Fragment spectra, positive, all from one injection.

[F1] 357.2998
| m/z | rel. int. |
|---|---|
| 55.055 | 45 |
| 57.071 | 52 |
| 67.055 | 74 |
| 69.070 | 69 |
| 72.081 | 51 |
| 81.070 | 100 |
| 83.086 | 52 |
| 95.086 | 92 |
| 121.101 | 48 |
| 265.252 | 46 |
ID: Fragments with one fitting formula: 121.101 C9H13+, 95.086 C7H11+, 83.086 C6H11+, 81.070 C6H9+, 72.081 C4H10N+, 69.070 C5H9+, 67.055 C5H7+, 57.071 C4H9+, 55.055 C4H7+. RT = 5.8 min

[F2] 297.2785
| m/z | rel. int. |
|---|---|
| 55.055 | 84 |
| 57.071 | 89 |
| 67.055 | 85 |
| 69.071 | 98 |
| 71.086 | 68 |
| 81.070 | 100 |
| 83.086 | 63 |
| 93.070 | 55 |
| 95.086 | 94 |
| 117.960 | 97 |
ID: Fragments with one fitting formula: 95.086 C7H11+, 93.070 C7H9+, 83.086 C6H11+, 81.070 C6H9+, 71.086 C5H11+, 69.071 C5H9+, 67.055 C5H7+, 57.071 C4H9+, 55.055 C4H7+. RT = 5.8 min

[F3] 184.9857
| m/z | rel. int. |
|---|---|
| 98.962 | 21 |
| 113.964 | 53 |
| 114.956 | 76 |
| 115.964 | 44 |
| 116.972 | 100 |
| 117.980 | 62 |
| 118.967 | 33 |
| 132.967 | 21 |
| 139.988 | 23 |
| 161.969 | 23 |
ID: Reads as inorganic or metal-containing ion. Estimated probability 0.80. RT = 5.9 min

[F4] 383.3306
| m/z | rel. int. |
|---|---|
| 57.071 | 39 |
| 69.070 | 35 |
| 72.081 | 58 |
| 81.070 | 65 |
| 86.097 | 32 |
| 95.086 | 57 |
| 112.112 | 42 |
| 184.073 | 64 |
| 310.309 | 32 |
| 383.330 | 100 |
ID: Fragments with one fitting formula: 112.112 C7H14N+, 95.086 C7H11+, 86.097 C5H12N+, 81.070 C6H9+, 72.081 C4H10N+, 69.070 C5H9+, 57.071 C4H9+. RT = 5.8 min

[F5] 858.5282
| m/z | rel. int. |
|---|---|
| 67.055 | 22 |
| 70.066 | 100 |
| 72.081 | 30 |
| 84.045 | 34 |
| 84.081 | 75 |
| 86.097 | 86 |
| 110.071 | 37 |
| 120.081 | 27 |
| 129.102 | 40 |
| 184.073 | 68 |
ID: Tentatively the lipid PS 40:6 (C46H78NO10P, [M+Na]+). This ion alone may not settle the call. Estimated probability 0.64. RT = 5.8 min.
Annotated peaks: 120.081 C8H10N+; 86.097 C5H12N+; 84.081 C5H10N+; 84.045 C4H6NO+; 72.081 C4H10N+; 70.066 C4H8N+; 67.055 C5H7+

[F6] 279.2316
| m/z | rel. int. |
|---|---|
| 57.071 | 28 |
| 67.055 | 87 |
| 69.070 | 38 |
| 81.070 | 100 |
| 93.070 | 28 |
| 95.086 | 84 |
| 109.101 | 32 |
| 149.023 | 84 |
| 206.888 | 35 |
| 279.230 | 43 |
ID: Tentatively the lipid FA 18:2;O (C18H32O3, [M+H-H2O]+). Estimated probability 0.52. RT = 5.9 min.
Annotated peaks: 279.230 precursor; 109.101 C8H13+ (loss of C10H18O2); 95.086 C7H11+ (loss of C11H20O2); 93.070 C7H9+ (loss of C11H22O2); 81.070 C6H9+ (loss of C12H22O2); 69.070 C5H9+; 67.055 C5H7+; 57.071 C4H9+

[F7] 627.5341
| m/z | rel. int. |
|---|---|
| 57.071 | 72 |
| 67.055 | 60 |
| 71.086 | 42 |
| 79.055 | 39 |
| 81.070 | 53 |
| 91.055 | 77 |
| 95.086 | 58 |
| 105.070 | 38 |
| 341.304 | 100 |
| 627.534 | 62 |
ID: Ion formula probably C41H71O4+. Estimated probability 0.51. RT = 5.8 min.
Annotated peaks: 627.534 precursor; 341.304 C21H41O3+; 105.070 C8H9+; 95.086 C7H11+; 91.055 C7H7+; 81.070 C6H9+; 79.055 C6H7+; 71.086 C5H11+; 67.055 C5H7+; 57.071 C4H9+

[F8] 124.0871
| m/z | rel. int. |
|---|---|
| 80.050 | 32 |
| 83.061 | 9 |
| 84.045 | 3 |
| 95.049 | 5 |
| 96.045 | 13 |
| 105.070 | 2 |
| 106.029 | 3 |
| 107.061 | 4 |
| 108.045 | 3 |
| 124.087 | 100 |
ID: C6H10N3+; most likely C6H9N3 as [M+H]+. No structure assigned. Estimated probability 0.87. RT = 5.7 min.
Annotated peaks: 124.087 precursor; 107.061 C6H7N2+ (loss of NH3); 83.061 C4H7N2+ (loss of C2H3N); 80.050 C5H6N+ (loss of CH4N2)
Possible structures for C6H9N3 [M+H]+ (probability): 2-amino-4,6-dimethylpyrimidine, Cc1cc(C)nc(N)n1: 18%; 2,5-dimethylpyrimidin-4-amine, Cc1ncc(C)c(N)n1: 6%; benzene-1,3,5-triamine, Nc1cc(N)cc(N)c1: 4%; something else: 72%

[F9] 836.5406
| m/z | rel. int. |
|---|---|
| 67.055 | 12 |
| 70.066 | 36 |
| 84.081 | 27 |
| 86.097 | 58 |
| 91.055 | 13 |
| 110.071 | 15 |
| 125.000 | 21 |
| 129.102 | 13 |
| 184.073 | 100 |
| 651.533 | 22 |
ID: Probably PS 40:6, C46H78NO10P, as [M+H]+. A better scan would help confirm this. Estimated probability 0.72. RT = 5.8 min.
Annotated peaks: 184.073 C5H15NO4P+; 125.000 C2H6O4P+; 91.055 C7H7+; 86.097 C5H12N+; 84.081 C5H10N+; 70.066 C4H8N+; 67.055 C5H7+

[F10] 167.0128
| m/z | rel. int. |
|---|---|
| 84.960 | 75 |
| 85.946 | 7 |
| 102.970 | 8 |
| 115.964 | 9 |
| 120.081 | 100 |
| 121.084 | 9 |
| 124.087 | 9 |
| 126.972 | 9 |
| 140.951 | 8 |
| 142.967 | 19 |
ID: Reads as inorganic or metal-containing ion. A better scan would help confirm this. Estimated probability 0.78. RT = 5.8 min

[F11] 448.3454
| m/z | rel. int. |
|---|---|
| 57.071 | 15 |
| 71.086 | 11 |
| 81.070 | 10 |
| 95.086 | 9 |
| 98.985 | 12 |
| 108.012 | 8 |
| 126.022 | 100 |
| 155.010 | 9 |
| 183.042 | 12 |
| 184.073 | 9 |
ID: Tentatively N-docosanoyltaurine, CCCCCCCCCCCCCCCCCCCCCC(=O)NCCS(=O)(=O)O or a related isomer (C24H49NO4S, [M+H]+). Likely class: Fatty Acyls. Estimated probability 0.68. RT = 5.7 min.
Annotated peaks: 126.022 C2H8NO3S+; 108.012 C2H6NO2S+; 95.086 C7H11+; 81.070 C6H9+; 71.086 C5H11+; 57.071 C4H9+
Possible structures for C24H49NO4S [M+H]+ (probability): N-docosanoyltaurine, CCCCCCCCCCCCCCCCCCCCCC(=O)NCCS(=O)(=O)O: 68%; something else: 32%

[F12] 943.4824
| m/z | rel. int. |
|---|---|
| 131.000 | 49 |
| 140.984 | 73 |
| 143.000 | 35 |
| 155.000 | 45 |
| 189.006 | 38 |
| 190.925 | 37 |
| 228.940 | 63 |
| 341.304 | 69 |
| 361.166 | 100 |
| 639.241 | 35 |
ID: Unassigned. RT = 5.7 min

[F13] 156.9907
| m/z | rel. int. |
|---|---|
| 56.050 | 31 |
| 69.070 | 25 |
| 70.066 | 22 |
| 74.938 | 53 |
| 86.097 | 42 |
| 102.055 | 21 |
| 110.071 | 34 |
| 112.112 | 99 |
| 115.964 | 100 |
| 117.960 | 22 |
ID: Reads as inorganic or metal-containing ion. A better scan would help confirm this. Estimated probability 0.78. RT = 5.7 min

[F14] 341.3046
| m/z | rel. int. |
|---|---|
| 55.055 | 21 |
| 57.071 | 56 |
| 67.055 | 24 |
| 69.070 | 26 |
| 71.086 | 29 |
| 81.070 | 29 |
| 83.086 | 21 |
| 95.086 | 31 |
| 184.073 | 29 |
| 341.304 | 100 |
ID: Fragments with one fitting formula: 95.086 C7H11+, 83.086 C6H11+, 81.070 C6H9+, 71.086 C5H11+, 69.070 C5H9+, 67.055 C5H7+, 57.071 C4H9+, 55.055 C4H7+. RT = 5.8 min

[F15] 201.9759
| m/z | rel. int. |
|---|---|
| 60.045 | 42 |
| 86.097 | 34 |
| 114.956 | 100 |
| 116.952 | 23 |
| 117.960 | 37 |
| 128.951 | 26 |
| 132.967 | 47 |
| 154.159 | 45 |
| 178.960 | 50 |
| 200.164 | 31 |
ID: Unassigned. RT = 5.8 min

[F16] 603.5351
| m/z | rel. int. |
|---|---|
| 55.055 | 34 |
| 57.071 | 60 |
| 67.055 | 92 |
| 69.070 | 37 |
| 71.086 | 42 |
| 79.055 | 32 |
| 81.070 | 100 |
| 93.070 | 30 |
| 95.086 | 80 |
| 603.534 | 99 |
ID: Fragments with one fitting formula: 95.086 C7H11+, 93.070 C7H9+, 81.070 C6H9+, 79.055 C6H7+, 71.086 C5H11+, 69.070 C5H9+, 67.055 C5H7+, 57.071 C4H9+, 55.055 C4H7+. RT = 5.7 min

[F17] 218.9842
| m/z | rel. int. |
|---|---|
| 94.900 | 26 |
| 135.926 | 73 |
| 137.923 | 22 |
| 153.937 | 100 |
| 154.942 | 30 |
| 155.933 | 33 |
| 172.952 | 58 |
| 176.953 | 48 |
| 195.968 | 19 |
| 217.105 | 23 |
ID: Reads as inorganic or metal-containing ion. A better scan would help confirm this. Estimated probability 0.78. RT = 5.8 min

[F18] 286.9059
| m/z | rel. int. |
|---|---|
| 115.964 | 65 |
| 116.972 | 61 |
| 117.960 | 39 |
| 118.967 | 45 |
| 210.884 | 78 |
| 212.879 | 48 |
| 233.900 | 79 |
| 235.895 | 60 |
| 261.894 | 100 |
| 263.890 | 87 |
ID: Reads as inorganic or metal-containing ion. Estimated probability 0.80. RT = 5.8 min

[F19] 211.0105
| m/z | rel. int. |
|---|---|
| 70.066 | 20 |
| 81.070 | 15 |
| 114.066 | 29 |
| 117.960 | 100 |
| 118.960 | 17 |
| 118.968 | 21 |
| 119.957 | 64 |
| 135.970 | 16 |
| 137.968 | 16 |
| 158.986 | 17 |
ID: Not annotated. RT = 5.7 min

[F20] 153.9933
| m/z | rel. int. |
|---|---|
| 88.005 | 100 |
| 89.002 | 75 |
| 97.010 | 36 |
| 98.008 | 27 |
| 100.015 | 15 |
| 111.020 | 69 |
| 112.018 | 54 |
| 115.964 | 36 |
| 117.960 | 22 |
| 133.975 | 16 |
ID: Unknown. RT = 5.7 min

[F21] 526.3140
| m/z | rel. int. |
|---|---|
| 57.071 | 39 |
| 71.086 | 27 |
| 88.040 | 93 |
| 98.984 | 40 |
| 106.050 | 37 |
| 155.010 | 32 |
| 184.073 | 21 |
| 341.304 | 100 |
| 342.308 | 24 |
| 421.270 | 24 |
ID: Ion formula C24H49NO9P+; adduct and structure open. Likely class: Glycerophospholipids. Estimated probability 1.00. RT = 5.7 min.
Annotated peaks: 184.073 C5H15NO4P+; 155.010 C3H8O5P+; 106.050 C3H8NO3+; 98.984 H4O4P+; 88.040 C3H6NO2+; 71.086 C5H11+; 57.071 C4H9+

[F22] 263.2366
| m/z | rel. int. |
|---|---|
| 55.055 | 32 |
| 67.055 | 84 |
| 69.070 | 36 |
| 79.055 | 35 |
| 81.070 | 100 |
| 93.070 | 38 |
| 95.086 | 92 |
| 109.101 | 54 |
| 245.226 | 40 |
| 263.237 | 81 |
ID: Ion formula C18H31O+; adduct and structure open. Estimated probability 1.00. RT = 5.8 min.
Annotated peaks: 263.237 precursor; 245.226 C18H29+ (loss of H2O); 109.101 C8H13+ (loss of C10H18O); 95.086 C7H11+ (loss of C11H20O); 93.070 C7H9+ (loss of C11H22O); 81.070 C6H9+ (loss of C12H22O); 79.055 C6H7+ (loss of C12H24O); 69.070 C5H9+ (loss of C13H22O); 67.055 C5H7+ (loss of C13H24O); 55.055 C4H7+

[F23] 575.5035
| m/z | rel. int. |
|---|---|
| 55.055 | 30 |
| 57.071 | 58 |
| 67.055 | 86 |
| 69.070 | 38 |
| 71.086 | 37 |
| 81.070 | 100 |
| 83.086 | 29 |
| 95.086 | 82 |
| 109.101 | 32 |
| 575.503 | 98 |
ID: Fragments with one fitting formula: 109.101 C8H13+, 95.086 C7H11+, 83.086 C6H11+, 81.070 C6H9+, 71.086 C5H11+, 69.070 C5H9+, 67.055 C5H7+, 57.071 C4H9+, 55.055 C4H7+. RT = 5.7 min

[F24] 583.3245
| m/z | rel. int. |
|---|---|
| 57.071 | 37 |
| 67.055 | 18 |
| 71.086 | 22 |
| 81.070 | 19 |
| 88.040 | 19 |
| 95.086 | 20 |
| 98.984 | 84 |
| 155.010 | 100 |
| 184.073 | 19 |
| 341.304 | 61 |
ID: Fragments with one fitting formula: 95.086 C7H11+, 88.040 C3H6NO2+, 81.070 C6H9+, 71.086 C5H11+, 67.055 C5H7+, 57.071 C4H9+. RT = 5.7 min

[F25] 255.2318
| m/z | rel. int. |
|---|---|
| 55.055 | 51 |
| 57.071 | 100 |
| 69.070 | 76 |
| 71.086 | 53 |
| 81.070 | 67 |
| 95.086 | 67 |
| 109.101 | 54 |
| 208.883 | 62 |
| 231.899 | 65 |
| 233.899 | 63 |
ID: Fragments with one fitting formula: 109.101 C8H13+, 95.086 C7H11+, 81.070 C6H9+, 71.086 C5H11+, 69.070 C5H9+, 57.071 C4H9+, 55.055 C4H7+. RT = 5.8 min

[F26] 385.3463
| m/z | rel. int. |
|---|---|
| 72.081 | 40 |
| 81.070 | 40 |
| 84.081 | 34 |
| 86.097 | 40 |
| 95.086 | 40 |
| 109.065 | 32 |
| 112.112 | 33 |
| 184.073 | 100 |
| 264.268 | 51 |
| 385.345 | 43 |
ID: Fragments with one fitting formula: 112.112 C7H14N+, 109.065 C7H9O+, 95.086 C7H11+, 86.097 C5H12N+, 84.081 C5H10N+, 81.070 C6H9+, 72.081 C4H10N+. Commonly read as 84.081 (lysine or pipecolate immonium), though other structures fit. RT = 5.8 min

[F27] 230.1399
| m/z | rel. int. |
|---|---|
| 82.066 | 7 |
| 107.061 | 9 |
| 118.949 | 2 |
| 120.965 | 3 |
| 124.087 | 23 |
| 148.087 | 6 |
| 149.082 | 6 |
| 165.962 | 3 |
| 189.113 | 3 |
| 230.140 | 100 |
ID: Ion formula probably C12H16N5+. Likely class: Diazines. Estimated probability 0.76. RT = 5.8 min.
Annotated peaks: 230.140 precursor; 189.113 C10H13N4+ (loss of C2H3N); 149.082 C7H9N4+ (loss of C5H7N); 148.087 C8H10N3+ (loss of C4H6N2); 124.087 C6H10N3+ (loss of C6H6N2); 107.061 C6H7N2+ (loss of C6H9N3); 82.066 C5H8N+ (loss of C7H8N4)

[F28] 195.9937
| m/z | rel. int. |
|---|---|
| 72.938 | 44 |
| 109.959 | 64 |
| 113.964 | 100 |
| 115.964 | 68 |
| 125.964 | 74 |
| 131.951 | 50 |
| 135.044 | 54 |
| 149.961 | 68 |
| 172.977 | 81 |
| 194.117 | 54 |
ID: Reads as inorganic or metal-containing ion. Estimated probability 0.80. RT = 5.8 min

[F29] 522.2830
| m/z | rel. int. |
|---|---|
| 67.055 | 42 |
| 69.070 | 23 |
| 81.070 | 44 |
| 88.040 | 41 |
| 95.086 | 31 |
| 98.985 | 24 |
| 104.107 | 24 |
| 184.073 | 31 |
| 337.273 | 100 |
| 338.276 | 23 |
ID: Probably LPS 18:2, C24H44NO9P, as [M+H]+. Estimated probability 0.81. RT = 5.8 min.
Annotated peaks: 337.273 C21H37O3+ (loss of C3H8NO6P); 184.073 C5H15NO4P+; 104.107 C5H14NO+; 98.985 H4O4P+; 95.086 C7H11+; 88.040 C3H6NO2+; 81.070 C6H9+; 69.070 C5H9+; 67.055 C5H7+

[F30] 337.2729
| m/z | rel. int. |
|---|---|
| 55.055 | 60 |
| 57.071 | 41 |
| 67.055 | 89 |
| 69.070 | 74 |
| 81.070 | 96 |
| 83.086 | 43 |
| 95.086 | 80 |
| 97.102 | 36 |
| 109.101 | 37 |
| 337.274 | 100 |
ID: Fragments with one fitting formula: 109.101 C8H13+, 97.102 C7H13+, 95.086 C7H11+, 83.086 C6H11+, 81.070 C6H9+, 69.070 C5H9+, 67.055 C5H7+, 57.071 C4H9+, 55.055 C4H7+. RT = 5.7 min

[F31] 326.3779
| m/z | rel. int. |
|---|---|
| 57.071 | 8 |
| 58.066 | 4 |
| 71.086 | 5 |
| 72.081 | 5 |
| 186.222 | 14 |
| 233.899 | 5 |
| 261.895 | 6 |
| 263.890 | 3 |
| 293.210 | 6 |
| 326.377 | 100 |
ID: Ion formula C22H48N+; adduct and structure open. RT = 5.7 min

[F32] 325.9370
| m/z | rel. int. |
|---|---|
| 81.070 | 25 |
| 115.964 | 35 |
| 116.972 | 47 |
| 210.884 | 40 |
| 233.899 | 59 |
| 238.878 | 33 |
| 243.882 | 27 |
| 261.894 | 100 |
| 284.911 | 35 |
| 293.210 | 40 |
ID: Reads as inorganic or metal-containing ion. Estimated probability 0.65. RT = 5.8 min

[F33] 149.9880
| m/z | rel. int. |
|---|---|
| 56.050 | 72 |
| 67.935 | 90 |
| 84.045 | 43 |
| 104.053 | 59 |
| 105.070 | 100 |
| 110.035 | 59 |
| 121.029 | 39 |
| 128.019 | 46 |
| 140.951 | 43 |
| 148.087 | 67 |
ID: Unknown. RT = 5.7 min

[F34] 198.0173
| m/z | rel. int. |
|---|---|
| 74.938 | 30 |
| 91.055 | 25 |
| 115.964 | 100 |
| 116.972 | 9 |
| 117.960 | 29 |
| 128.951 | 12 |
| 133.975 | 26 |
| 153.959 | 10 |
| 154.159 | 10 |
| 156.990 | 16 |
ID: Reads as inorganic or metal-containing ion. Estimated probability 0.80. RT = 5.7 min

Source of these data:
Species: Mus musculus
Acquired on: Q Exactive Plus
Run details: material: oesophagus; time: 17 days after infection; treatment: uninfected, no treatment; strain: C3H/HeJ; method: C8 column, positive mode, Q Exactive Plus; health: healthy
Study: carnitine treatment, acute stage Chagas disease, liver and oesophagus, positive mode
